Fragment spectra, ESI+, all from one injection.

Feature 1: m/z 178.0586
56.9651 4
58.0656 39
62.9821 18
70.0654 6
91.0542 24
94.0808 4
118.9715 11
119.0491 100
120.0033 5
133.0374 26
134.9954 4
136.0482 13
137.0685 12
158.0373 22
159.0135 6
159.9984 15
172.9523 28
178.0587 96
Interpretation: Tentative composition C6H9N3NaO2+. A better scan would help confirm this. It comes off at 0.3 min.

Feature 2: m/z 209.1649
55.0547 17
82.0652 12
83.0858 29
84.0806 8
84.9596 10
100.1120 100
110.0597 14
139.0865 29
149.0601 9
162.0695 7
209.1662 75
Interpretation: Ranked ion formulas (unconfirmed): C12H21N2O+ 0.90. Assuming C12H21N2O+: main product ions: 139.0865 C7H11N2O+, 110.0597 C6H8NO+, 100.1120 C6H14N+, 84.0806 C5H10N+, 83.0858 C6H11+, 82.0652 C5H8N+, 55.0547 C4H7+. It comes off at 1.2 min.

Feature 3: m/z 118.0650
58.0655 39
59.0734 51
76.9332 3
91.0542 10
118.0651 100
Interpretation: The ion is C8H8N+. It comes off at 0.9 min.

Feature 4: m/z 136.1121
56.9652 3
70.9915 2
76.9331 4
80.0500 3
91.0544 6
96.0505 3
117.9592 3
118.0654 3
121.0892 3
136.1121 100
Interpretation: The ion is C9H14N+. It comes off at 2.0 min.

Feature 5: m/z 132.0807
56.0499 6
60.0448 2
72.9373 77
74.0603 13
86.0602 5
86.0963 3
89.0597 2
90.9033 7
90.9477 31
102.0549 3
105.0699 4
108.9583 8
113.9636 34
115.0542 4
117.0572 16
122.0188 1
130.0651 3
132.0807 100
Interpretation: The ion is C9H10N+. Much of the strong signal is not assigned to this ion. It comes off at 0.9 min.

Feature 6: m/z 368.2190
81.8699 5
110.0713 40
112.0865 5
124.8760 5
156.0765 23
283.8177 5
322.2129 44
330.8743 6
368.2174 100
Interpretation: Tentative composition C18H30N3O5+. A better scan would help confirm this. (p = 0.73). It comes off at 2.4 min.
Chance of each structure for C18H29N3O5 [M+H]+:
  O=C(O)CCCCCCCCCCC(=O)NC(Cc1cnc[nH]1)C(=O)O (in silico) (0.13)
  not listed (0.87)
Fragment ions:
  110.0713 C5H8N3+
  112.0865 C5H10N3+
  156.0765 C6H10N3O2+
  322.2129 C17H28N3O3+ loss of CH2O2
  368.2174 C18H30N3O5+ (precursor)

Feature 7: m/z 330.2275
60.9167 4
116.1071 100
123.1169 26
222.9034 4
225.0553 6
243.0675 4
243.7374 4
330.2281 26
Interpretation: Tentative composition C17H32NO5+. (p = 0.72). It comes off at 2.6 min.
Fragment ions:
  116.1071 C6H14NO+
  123.1169 C9H15+
  330.2281 C17H32NO5+ (precursor)

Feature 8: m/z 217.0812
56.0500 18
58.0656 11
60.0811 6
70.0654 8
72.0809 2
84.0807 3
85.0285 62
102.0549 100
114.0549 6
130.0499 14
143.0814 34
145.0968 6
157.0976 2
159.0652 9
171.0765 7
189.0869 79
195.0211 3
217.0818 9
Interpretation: Ion C8H13N2O5+, likely [M+H]+ of C8H12N2O5; structure open. Likely class: Carboxylic acids and derivatives. (p = 0.71). It comes off at 0.4 min.
Chance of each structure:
  2-[4-(carboxymethyl)-3-oxopiperazin-1-yl]acetic acid, O=C(O)CN1CCN(CC(=O)O)C(=O)C1 as [M+H]+ (0.23)
  Ethylenediaminetriacetic acid, O=C(O)CNCCN(CC(=O)O)CC(=O)O as [M+H-H2O]+ (0.13)
  not listed (0.64)
Fragment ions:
  56.0500 C3H6N+
  58.0656 C3H8N+
  60.0811 C3H10N+
  70.0654 C4H8N+
  85.0285 C4H5O2+
  102.0549 C4H8NO2+
  114.0549 C5H8NO2+
  130.0499 C5H8NO3+ loss of C3H5NO2
  143.0814 C6H11N2O2+ loss of C2H2O3
  145.0968 C6H13N2O2+ loss of C2O3
  159.0652 C7H11O4+ loss of CH2N2O
  171.0765 C7H11N2O3+ loss of CH2O2
  189.0869 C7H13N2O4+ loss of CO
  217.0818 C8H13N2O5+ (precursor)

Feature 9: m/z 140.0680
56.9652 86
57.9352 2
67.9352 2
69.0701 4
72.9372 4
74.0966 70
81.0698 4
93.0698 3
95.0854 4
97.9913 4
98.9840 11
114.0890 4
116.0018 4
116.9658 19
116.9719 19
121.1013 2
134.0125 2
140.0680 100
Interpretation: Tentative composition C5H11NNaO2+. The call may need more than this one scan. Much of the strong signal is not assigned to this ion. It comes off at 3.7 min.

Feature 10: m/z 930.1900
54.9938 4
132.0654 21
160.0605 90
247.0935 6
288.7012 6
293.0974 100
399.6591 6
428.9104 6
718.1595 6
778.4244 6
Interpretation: Low-mass fragments fit 160.0605 C6H10NO4+, 132.0654 C5H10NO3+. It comes off at 0.5 min.

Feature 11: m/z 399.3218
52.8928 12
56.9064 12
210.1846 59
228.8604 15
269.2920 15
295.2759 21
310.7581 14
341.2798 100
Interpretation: Ranked ion formulas (unconfirmed): C22H43N2O4+ 0.38. It comes off at 4.0 min.

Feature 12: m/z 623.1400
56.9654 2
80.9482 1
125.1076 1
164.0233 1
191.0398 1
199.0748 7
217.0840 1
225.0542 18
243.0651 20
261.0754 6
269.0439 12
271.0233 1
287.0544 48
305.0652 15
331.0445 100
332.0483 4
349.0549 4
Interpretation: Ranked ion formulas (unconfirmed): C32H23N4O10+ 0.14. It comes off at 0.3 min.

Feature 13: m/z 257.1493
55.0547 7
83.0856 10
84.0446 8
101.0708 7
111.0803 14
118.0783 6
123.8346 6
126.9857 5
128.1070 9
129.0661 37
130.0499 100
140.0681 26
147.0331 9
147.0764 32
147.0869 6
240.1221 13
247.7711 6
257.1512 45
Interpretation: Ion C12H21N2O4+, likely [M+H]+ of C12H20N2O4; structure open. Likely class: Carboxylic acids and derivatives. (p = 0.72). It comes off at 2.7 min.
Chance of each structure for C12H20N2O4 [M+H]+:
  N(2)-[(2E)-3-methylhex-2-enoyl]-glutamine, CCCC(C)=CC(=O)NC(CCC(N)=O)C(=O)O (0.17)
  5-amino-2-(hept-2-enoylamino)-5-oxopentanoic acid, CCCCC=CC(=O)NC(CCC(N)=O)C(=O)O (in silico) (0.06)
  not listed (0.77)
Fragment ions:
  55.0547 C4H7+
  83.0856 C6H11+
  84.0446 C4H6NO+
  101.0708 C4H9N2O+
  111.0803 C7H11O+
  128.1070 C7H14NO+
  129.0661 C5H9N2O2+
  130.0499 C5H8NO3+
  147.0764 C5H11N2O3+
  240.1221 C12H18NO4+ loss of NH3
  257.1512 C12H21N2O4+ (precursor)

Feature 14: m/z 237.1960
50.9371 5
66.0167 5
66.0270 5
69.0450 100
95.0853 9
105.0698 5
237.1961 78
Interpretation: Ion C14H25N2O+, likely [M+H]+ of C14H24N2O; structure open. (p = 0.89). It comes off at 4.0 min.
Fragment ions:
  69.0450 C3H5N2+
  95.0853 C7H11+
  105.0698 C8H9+
  237.1961 C14H25N2O+ (precursor)

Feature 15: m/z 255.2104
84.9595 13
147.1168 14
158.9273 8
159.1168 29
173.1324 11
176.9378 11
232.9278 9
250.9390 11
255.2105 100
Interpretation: The ion is C19H27+. A better scan would help confirm this. (p = 0.98). It comes off at 3.9 min.
Chance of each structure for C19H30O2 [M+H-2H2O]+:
  CC12CCC3C(CCC4CC(O)CCC43C)C1=CCC2O (0.06)
  CC12C=CCC1C1C(O)CC3CC(O)CCC3(C)C1CC2 (0.05)
  not listed (0.89)
Fragment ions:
  147.1168 C11H15+
  159.1168 C12H15+ loss of C7H12
  173.1324 C13H17+ loss of C6H10
  255.2105 C19H27+ (precursor)

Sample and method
Organism or sample type: Homo sapiens
MS platform: Q Exactive
Study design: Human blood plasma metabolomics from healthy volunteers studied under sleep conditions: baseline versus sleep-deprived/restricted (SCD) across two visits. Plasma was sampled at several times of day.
This injection: sampling clock time: 17:20; time: Visit2; method: C18 positive mode Q Exactive; extract: methanol-water (4:1); clinical group: sleep deprivation; material: blood plasma
Study: ONR Primary - Human-Plasma
